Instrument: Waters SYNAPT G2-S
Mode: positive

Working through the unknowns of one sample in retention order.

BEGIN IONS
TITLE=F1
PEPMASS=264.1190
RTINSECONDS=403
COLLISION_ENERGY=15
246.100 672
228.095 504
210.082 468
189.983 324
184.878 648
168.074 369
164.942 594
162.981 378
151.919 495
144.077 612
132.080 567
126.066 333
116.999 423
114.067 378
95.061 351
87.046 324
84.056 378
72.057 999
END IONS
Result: Losses from the precursor: C6H12O6 to 84.056. Formula: undetermined. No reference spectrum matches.

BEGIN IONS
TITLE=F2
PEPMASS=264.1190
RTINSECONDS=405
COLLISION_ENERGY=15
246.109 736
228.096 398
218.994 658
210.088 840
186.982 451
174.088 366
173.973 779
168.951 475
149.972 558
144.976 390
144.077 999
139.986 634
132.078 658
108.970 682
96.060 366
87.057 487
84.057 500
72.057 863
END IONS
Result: Losses from the precursor: H2O to 246.109, 3 H2O to 210.088, C5H8O4 to 132.078, C6H12O6 to 84.057. Formula: undetermined. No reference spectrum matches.

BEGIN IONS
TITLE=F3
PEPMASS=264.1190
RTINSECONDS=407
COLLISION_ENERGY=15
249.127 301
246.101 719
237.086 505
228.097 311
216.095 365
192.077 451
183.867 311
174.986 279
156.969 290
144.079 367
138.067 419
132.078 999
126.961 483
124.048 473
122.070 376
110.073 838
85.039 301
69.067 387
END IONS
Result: Losses from the precursor: C5H8O4 to 132.078. By mass alone: 85.039 C3H5N2O+. Formula: undetermined. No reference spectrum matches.

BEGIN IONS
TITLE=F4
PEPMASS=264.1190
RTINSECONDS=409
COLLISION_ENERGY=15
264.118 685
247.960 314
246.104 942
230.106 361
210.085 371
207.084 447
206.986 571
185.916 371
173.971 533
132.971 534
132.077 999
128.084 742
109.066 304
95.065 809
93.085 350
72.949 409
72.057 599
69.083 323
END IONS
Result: Losses from the precursor: C5H8O4 to 132.077. Formula: undetermined. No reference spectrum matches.

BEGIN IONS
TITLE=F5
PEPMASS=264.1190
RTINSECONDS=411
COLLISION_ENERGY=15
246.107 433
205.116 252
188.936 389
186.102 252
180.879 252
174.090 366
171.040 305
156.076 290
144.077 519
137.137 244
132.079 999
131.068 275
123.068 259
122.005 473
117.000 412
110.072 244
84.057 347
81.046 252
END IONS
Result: Losses from the precursor: C5H8O4 to 132.079, C6H12O6 to 84.057. Formula: undetermined. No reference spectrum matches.

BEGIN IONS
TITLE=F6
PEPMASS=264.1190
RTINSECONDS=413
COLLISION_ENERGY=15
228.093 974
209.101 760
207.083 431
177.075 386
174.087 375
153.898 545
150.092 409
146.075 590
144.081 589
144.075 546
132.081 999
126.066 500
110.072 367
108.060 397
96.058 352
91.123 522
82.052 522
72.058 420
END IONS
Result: Tentative composition C14H18NO4+. This spectrum alone may not be enough to confirm it. Much of the strong signal is not assigned to this ion.

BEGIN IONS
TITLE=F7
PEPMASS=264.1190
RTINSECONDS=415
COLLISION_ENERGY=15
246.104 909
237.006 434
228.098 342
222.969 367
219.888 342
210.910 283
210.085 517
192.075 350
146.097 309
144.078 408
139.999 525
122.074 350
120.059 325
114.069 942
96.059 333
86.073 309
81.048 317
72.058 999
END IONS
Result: By mass alone: 146.097 C10H12N+. Formula: undetermined. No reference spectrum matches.

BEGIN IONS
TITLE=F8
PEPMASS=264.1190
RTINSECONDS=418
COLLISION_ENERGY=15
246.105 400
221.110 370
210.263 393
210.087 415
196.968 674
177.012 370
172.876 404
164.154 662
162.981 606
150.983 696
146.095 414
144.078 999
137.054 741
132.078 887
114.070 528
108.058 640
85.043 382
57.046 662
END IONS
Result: Losses from the precursor: C5H8O4 to 132.078. Formula: undetermined. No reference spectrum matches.

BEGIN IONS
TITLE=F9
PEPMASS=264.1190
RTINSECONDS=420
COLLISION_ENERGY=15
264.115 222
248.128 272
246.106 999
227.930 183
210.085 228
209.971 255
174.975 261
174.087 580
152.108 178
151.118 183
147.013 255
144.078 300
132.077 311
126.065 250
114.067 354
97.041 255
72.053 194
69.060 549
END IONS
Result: Losses from the precursor: C5H8O4 to 132.077. Formula: undetermined. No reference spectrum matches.

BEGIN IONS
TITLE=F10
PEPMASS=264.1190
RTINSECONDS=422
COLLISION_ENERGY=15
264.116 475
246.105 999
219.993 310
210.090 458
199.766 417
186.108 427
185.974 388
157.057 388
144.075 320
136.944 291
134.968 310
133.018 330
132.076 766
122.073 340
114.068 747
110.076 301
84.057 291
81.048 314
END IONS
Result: Losses from the precursor: C6H12O6 to 84.057. By mass alone: 144.075 C5H10N3O2+. Formula: undetermined. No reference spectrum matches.

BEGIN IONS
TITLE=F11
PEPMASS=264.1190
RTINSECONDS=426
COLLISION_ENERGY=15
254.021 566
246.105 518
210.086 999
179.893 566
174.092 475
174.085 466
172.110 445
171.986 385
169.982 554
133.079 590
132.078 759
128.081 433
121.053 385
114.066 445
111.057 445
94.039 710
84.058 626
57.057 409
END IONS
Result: Losses from the precursor: C5H8O4 to 132.078, C6H12O6 to 84.058. Formula: undetermined. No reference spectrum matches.

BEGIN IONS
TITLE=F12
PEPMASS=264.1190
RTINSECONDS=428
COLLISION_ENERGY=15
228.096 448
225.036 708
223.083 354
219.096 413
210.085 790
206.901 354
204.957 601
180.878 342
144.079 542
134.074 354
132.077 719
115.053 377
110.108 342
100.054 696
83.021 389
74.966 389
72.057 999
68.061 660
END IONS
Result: Formula: undetermined. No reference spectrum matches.

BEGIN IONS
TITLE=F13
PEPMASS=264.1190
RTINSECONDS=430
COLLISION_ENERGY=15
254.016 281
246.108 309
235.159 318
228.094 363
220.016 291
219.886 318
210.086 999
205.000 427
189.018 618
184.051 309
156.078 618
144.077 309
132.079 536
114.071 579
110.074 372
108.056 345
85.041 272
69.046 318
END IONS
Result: Losses from the precursor: C5H8O4 to 132.079. Formula: undetermined. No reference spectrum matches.

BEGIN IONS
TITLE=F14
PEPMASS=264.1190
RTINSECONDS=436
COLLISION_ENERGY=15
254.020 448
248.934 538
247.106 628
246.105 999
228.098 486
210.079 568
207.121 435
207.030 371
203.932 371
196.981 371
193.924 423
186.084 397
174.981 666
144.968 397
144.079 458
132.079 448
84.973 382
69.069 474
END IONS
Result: Losses from the precursor: 2 H2O to 228.098, C5H8O4 to 132.079. By mass alone: 69.069 C5H9+. Formula: undetermined. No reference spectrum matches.

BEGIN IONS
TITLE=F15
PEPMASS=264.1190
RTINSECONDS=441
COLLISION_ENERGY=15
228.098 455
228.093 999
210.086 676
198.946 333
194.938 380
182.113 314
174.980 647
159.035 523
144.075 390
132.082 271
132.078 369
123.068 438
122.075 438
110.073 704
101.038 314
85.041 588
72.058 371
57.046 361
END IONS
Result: Losses from the precursor: C5H8O4 to 132.078. By mass alone: 144.075 C5H10N3O2+, 57.046 C2H5N2+. Formula: undetermined. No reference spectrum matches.
